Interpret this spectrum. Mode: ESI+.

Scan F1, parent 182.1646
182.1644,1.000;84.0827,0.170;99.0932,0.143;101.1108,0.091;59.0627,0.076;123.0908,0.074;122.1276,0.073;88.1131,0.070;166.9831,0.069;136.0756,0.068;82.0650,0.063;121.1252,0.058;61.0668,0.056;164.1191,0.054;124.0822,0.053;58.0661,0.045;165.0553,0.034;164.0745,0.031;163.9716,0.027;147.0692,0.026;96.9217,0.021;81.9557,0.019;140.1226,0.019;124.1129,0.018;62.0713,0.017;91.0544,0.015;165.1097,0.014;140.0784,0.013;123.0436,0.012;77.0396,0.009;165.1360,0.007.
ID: Best ion formula, uncertain: C10H20N3+. The call may need more than this one scan. Observed at 16.2 min.

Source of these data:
Organism: Rattus norvegicus
Method: RP LC-QTOF
Material: lipid standards
Data set: Metabolomics Workbench ST000759 - GNPS - Age and exercise effect on metabolomics in rats
Repository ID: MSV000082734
